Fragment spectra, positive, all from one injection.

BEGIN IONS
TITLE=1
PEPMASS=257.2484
103.076 8 C5H11O2+
109.102 3 C8H13+
117.091 4 C6H13O2+
145.123 6 C8H17O2+
159.139 3
163.147 5
173.153 5 C10H21O2+ loss of C6H12
187.169 5 C11H23O2+ loss of C5H10
201.183 4
257.248 100 precursor
END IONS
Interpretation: Best ion formula, uncertain: C16H33O2+. RT = 8.7 min.
Ranked candidates for C16H32O2 [M+H]+: Methyl pentadecanoate, CCCCCCCCCCCCCCC(=O)OC 18%; none of these 82%

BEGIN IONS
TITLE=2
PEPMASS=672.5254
133.086 26 C6H13O3+
134.088 5
177.112 15 C8H17O4+
221.141 3
239.147 3 C10H23O6+
459.280 58 C20H43O11+
460.285 14
461.281 4
655.495 8 C34H71O11+ loss of NH3
672.526 100 precursor
END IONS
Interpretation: Best ion formula, uncertain: C34H74NO11+. RT = 7.5 min

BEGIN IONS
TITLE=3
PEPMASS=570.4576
133.086 15 C6H13O3+
177.111 13 C8H17O4+
371.228 100 C16H35O9+
372.232 13
553.430 6 C29H61O9+ loss of NH3
570.459 44 precursor
END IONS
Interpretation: Best ion formula, uncertain: C29H64NO9+. RT = 7.0 min.
Ranked candidates for C29H60O9 [M+NH4]+: CCCCCCCCCCCC(C)OCCOCCOCCOCCOCCOCCOCCOCCO 26%; CCCCCCCCCCC(CC)OCCOCCOCCOCCOCCOCCOCCOCCO (in silico) 3%; none of these 71%

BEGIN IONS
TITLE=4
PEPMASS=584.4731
133.085 17 C6H13O3+
177.112 8 C8H17O4+
221.139 4 C10H21O5+
371.228 100 C16H35O9+
372.232 20
567.446 6 C30H63O9+ loss of NH3
584.474 61 precursor
END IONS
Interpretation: Likely formula C30H62O9 ([M+NH4]+, ion C30H66NO9+). RT = 7.6 min.
Ranked candidates for C30H62O9 [M+NH4]+: CCCCCCCCCCCCCCOCCOCCOCCOCCOCCOCCOCCOCCO 43%; CCCCCCCCCCCCC(C)OCCOCCOCCOCCOCCOCCOCCOCCO (in silico) 5%; none of these 52%

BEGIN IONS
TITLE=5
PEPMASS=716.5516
131.069 2 C6H11O3+
133.086 30 C6H13O3+
134.094 3
159.108 3
177.110 10
503.306 36 C22H47O12+
504.308 10
505.311 3
699.528 3 C36H75O12+ loss of NH3
716.552 100 precursor
END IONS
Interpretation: Best ion formula, uncertain: C36H78NO12+. RT = 7.5 min.
Ranked candidates for C36H74O12 [M+NH4]+: CCCCCCCCCCCCCCOCCOCCOCCOCCOCCOCCOCCOCCOCCOCCOCCO 24%; none of these 76%

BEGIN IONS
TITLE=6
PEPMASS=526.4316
133.085 12
177.112 9
283.176 5 C12H27O7+
327.202 100 C14H31O8+
328.205 15
509.404 7 C27H57O8+ loss of NH3
526.430 39 precursor
END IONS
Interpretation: Likely formula C27H56O8 ([M+NH4]+, ion C27H60NO8+). RT = 7.1 min.
Ranked candidates for C27H56O8 [M+NH4]+: CCCCCCCCCCCC(C)OCCOCCOCCOCCOCCOCCOCCO (in silico) 7%; CCCCC(CCCC)(CCCC)OCCOCCOCCOCCOCCOCCOCCO 3%; CCCCCCC(CCCCCC)OCCOCCOCCOCCOCCOCCOCCO (in silico) 3%; CCCCCCCCCCC(CC)OCCOCCOCCOCCOCCOCCOCCO (in silico) 3%; none of these 84%

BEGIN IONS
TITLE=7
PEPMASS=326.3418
158.150 5
172.168 5 C10H22NO+
249.262 8
256.264 31 C16H34NO+ loss of C5H10
285.277 16
303.286 6
326.342 100 precursor
END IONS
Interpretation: Likely amylamine-C16:0, CCCCCCCCCCCCCCCC(=O)NCCCCC or a close isomer (C21H43NO, [M+H]+). RT = 9.6 min.
Ranked candidates for C21H43NO [M+H]+: N-dodecylnonanamide, CCCCCCCCCCCCNC(=O)CCCCCCCC 15%; amylamine-C16:0, CCCCCCCCCCCCCCCC(=O)NCCCCC 5%; none of these 80%

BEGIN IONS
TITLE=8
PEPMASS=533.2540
105.068 5
435.256 12 C29H31N4+ loss of C4H2O3
446.249 6 C32H32NO+ loss of CHN3O2
447.216 6 C29H27N4O+ loss of C4H6O2
461.264 10
475.244 4
490.223 5 C32H30N2O3+•
506.232 5 C31H30N4O3+•
507.276 9
533.255 100 precursor
END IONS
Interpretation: Best ion formula, uncertain: C33H33N4O3+. This scan alone may not settle the call. RT = 8.8 min

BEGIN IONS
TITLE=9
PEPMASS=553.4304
133.085 27 C6H13O3+
177.112 35 C8H17O4+
178.115 6
221.139 4 C10H21O5+
283.172 6
327.204 5
353.218 5 C16H33O8+
371.228 100 C16H35O9+
372.229 23
END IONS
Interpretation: Best ion formula, uncertain: C29H61O9+. RT = 7.0 min.
Ranked candidates for C29H60O9 [M+H]+: CCCCCCCCCCCC(C)OCCOCCOCCOCCOCCOCCOCCOCCO 22%; none of these 78%

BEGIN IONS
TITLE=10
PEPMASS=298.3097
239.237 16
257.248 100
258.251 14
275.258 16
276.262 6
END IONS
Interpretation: Best ion formula, uncertain: C19H40NO+. Much of the strong signal is not assigned to this ion. RT = 8.7 min

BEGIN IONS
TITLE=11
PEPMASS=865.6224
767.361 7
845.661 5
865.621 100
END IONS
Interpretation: Best ion formula, uncertain: C44H90NaO14+. Another ion of the same compound would help confirm this. RT = 9.9 min

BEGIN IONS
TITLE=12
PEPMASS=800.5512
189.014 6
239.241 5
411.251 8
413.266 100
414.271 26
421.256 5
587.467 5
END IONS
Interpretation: Best ion formula, uncertain: C43H78NO12+. Another ion of the same compound would help confirm this. RT = 9.7 min

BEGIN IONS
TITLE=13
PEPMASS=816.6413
111.116 7
133.085 24 C6H13O3+
169.191 7
177.112 13 C8H17O4+
413.265 9
425.275 7 C20H41O9+
429.243 8
799.610 15 C42H87O13+ loss of NH3
800.607 11 C41H86NO13+ loss of CH4
816.640 100 precursor
END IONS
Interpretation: Best ion formula, uncertain: C42H90NO13+. RT = 9.9 min

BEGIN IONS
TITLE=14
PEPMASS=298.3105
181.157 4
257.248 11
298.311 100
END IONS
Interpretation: Best ion formula, uncertain: C19H40NO+. This scan alone may not settle the call. RT = 9.8 min

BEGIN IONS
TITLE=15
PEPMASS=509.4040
133.086 33
177.114 13
221.144 11
239.150 8 C10H23O6+
283.176 6 C12H27O7+
286.125 4
309.185 4
327.201 100 C14H31O8+
328.204 18
END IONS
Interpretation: Likely formula C27H56O8 ([M+H]+, ion C27H57O8+). RT = 7.1 min.
Ranked candidates for C27H56O8 [M+H]+: CCCCC(CCCC)(CCCC)OCCOCCOCCOCCOCCOCCOCCO 10%; CCCCCCCCCCCC(C)OCCOCCOCCOCCOCCOCCOCCO (in silico) 8%; CCCCCCCC(CCCCC)OCCOCCOCCOCCOCCOCCOCCO 6%; none of these 76%

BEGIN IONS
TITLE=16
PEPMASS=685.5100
133.085 32 C6H13O3+
177.112 19 C8H17O4+
221.139 9 C10H21O5+
283.171 6
327.204 7
503.306 100 C22H47O12+
504.313 28
505.310 7
567.252 6
683.436 7
END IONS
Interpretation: Likely formula C35H72O12 ([M+H]+, ion C35H73O12+). Class: Organooxygen compounds. RT = 6.9 min.
Ranked candidates for C35H72O12 [M+H]+: CCCCCCCCCCCCCOCCOCCOCCOCCOCCOCCOCCOCCOCCOCCOCCO 13%; CCCCCCCCCCCC(C)OCCOCCOCCOCCOCCOCCOCCOCCOCCOCCOCCO (in silico) 8%; none of these 79%

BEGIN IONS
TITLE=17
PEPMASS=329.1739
131.089 1
149.057 2 C7H10NaO2+
171.005 2
187.112 1 C13H15O+
217.048 10 C10H10NaO4+
218.051 1
251.160 2
304.279 3
327.275 3
329.174 100 precursor
END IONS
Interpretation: Likely formula C18H26O4 ([M+Na]+, ion C18H26NaO4+). RT = 7.3 min.
Ranked candidates for C18H26O4 [M+Na]+: 1-O-ethyl 2-O-(2-ethylhexyl) benzene-1,2-dicarboxylate, CCCCC(CC)COC(=O)c1ccccc1C(=O)OCC 18%; 1-O-ethyl 2-O-octan-2-yl benzene-1,2-dicarboxylate, CCCCCCC(C)OC(=O)c1ccccc1C(=O)OCC 9%; none of these 73%

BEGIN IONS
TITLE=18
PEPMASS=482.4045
133.085 14
177.111 12
239.149 5 C10H23O6+
283.175 100 C12H27O7+
284.177 11
465.379 7 C25H53O7+ loss of NH3
466.387 5
482.406 11 precursor
END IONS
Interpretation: Likely formula C25H52O7 ([M+NH4]+, ion C25H56NO7+). RT = 7.1 min.
Ranked candidates for C25H52O7 [M+NH4]+: CCCCCCCCCCCCCOCCOCCOCCOCCOCCOCCO 24%; CCCCCCCCCCCC(C)OCCOCCOCCOCCOCCOCCO (in silico) 8%; none of these 68%

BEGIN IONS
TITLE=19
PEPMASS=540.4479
133.086 11
177.111 7
327.203 100 C14H31O8+
328.205 16
523.422 6 C28H59O8+ loss of NH3
540.448 28 precursor
END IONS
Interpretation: Likely formula C28H58O8 ([M+NH4]+, ion C28H62NO8+). This scan alone may not settle the call. RT = 7.7 min.
Ranked candidates for C28H58O8 [M+NH4]+: CCCCCCCCCCCCCCOCCOCCOCCOCCOCCOCCOCCO 19%; CCCCCCCCCCCCC(C)OCCOCCOCCOCCOCCOCCOCCO (in silico) 4%; none of these 77%

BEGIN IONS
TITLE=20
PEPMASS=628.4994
133.086 25 C6H13O3+
177.111 10 C8H17O4+
327.199 5 C14H31O8+
415.254 100 C18H39O10+
416.257 15
417.259 4
611.472 5 C32H67O10+ loss of NH3
625.265 5
626.267 7
628.499 93 precursor
END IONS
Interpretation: Likely formula C32H66O10 ([M+NH4]+, ion C32H70NO10+). RT = 7.6 min.
Ranked candidates for C32H66O10 [M+NH4]+: CCCCCCCCCCCCCCOCCOCCOCCOCCOCCOCCOCCOCCOCCO 39%; CCCCCCCCCCCCC(C)OCCOCCOCCOCCOCCOCCOCCOCCOCCO (in silico) 4%; none of these 57%

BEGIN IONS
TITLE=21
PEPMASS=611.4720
133.086 32 C6H13O3+
134.092 7
177.113 19 C8H17O4+
221.140 10
265.167 9
327.202 8 C14H31O8+
369.341 10
387.342 7
415.253 100 C18H39O10+
416.256 20
END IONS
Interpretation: Best ion formula, uncertain: C32H67O10+. Another ion of the same compound would help confirm this. RT = 7.6 min

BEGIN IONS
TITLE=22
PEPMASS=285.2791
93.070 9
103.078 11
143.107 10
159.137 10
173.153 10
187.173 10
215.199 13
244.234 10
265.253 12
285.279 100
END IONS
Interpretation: Best ion formula, uncertain: C18H37O2+. RT = 9.7 min

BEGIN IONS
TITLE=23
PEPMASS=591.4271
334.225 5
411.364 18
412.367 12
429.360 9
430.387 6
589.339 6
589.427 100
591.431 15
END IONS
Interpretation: Best ion formula, uncertain: C35H59O7+. RT = 7.8 min

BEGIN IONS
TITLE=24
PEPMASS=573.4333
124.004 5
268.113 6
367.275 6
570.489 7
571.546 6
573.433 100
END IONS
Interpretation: Ion formula C30H62NaO8+; adduct and structure open. Another ion of the same compound would help confirm this. RT = 9.1 min

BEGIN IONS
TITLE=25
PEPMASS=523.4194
133.087 31
134.094 5
177.111 21
221.144 12
270.309 5
327.202 100 C14H31O8+
328.206 19
411.230 5
END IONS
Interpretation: Likely formula C28H58O8 ([M+H]+, ion C28H59O8+). This scan alone may not settle the call. RT = 7.7 min

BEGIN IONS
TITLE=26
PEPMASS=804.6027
131.073 8
133.085 35 C6H13O3+
161.092 6
177.111 13 C8H17O4+
591.358 21 C26H55O14+
592.366 10
767.540 5
804.603 100 precursor
END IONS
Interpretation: Best ion formula, uncertain: C40H86NO14+. RT = 7.4 min

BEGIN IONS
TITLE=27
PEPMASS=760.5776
133.086 16 C6H13O3+
155.130 4
177.112 17 C8H17O4+
262.175 6
321.236 6
392.311 4
547.332 30 C24H51O13+
548.333 4
743.555 5 C38H79O13+ loss of NH3
760.576 100 precursor
END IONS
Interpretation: Likely formula C38H78O13 ([M+NH4]+, ion C38H82NO13+). Class: Organooxygen compounds. RT = 7.5 min.
Ranked candidates for C38H78O13 [M+NH4]+: CCCCCCCCCCCCCCOCCOCCOCCOCCOCCOCCOCCOCCOCCOCCOCCOCCO 10%; none of these 90%

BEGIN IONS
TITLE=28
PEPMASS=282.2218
119.073 2
134.096 51 C9H12N+
135.098 6
148.115 3
210.127 12 C15H16N+ loss of C5H12
211.134 6 C15H17N+•
224.140 2
265.129 4
282.221 100 precursor
END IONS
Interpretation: Tentatively N-phenyl-4-(2,4,4-trimethylpentan-2-yl)aniline, CC(C)(C)CC(C)(C)c1ccc(Nc2ccccc2)cc1 (C20H27N, [M+H]+). RT = 8.5 min.
Ranked candidates for C20H27N [M+H]+: N-phenyl-4-(2,4,4-trimethylpentan-2-yl)aniline, CC(C)(C)CC(C)(C)c1ccc(Nc2ccccc2)cc1 56%; DBDPA, CC(C)(C)c1ccc(Nc2ccc(C(C)(C)C)cc2)cc1 10%; 4-(2-methylheptan-2-yl)-N-phenylaniline, CCCCCC(C)(C)c1ccc(Nc2ccccc2)cc1 6%; none of these 28%

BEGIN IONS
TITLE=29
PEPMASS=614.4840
133.086 24 C6H13O3+
177.111 14 C8H17O4+
221.140 6
415.254 100 C18H39O10+
416.256 20
597.453 5
614.484 89 precursor
END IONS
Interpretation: Likely formula C31H64O10 ([M+NH4]+, ion C31H68NO10+). RT = 7.0 min.
Ranked candidates for C31H64O10 [M+NH4]+: CCCCCCCCCCCCCOCCOCCOCCOCCOCCOCCOCCOCCOCCO 5%; CCCCCCCC(CCCCC)OCCOCCOCCOCCOCCOCCOCCOCCOCCO 5%; CCCCCCCCCCCC(C)OCCOCCOCCOCCOCCOCCOCCOCCOCCO (in silico) 3%; none of these 87%

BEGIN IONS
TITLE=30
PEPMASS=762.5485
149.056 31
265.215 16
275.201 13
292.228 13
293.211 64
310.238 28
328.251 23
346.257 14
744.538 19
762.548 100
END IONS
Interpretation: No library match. No formula scored well. Neutral losses: H2O to 744.538. RT = 9.2 min

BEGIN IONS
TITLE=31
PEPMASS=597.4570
133.087 15 C6H13O3+
177.112 25 C8H17O4+
221.137 9
309.191 5 C14H29O7+
327.204 8
371.231 9
415.254 100 C18H39O10+
416.258 21
417.257 5
578.420 5
END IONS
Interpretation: Best ion formula, uncertain: C31H65O10+. Another ion of the same compound would help confirm this. RT = 7.0 min

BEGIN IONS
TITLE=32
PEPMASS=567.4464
133.086 32 C6H13O3+
177.112 33 C8H17O4+
219.124 8
283.170 12
327.041 6
327.202 9 C14H31O8+
337.107 13
371.228 100 C16H35O9+
372.232 33
373.236 7
END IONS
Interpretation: Best ion formula, uncertain: C30H63O9+. RT = 7.7 min.
Ranked candidates for C30H62O9 [M+H]+: CCCCCCCCCCCCCCOCCOCCOCCOCCOCCOCCOCCOCCO 40%; none of these 60%

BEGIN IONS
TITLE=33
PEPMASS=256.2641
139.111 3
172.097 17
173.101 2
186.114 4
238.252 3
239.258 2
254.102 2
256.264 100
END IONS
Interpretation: Best ion formula, uncertain: C16H34NO+. RT = 9.1 min

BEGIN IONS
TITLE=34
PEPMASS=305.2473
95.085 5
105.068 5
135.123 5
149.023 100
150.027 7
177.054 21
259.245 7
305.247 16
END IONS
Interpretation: Ion formula C20H33O2+; adduct and structure open. This scan alone may not settle the call. Much of the strong signal is not assigned to this ion. RT = 7.5 min

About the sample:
Organism: Cyanobacteria
Instrument: maXis
Study: Cyanobacteria Plate 32 33 34
Tags: cyanobacterial extracts
Accession: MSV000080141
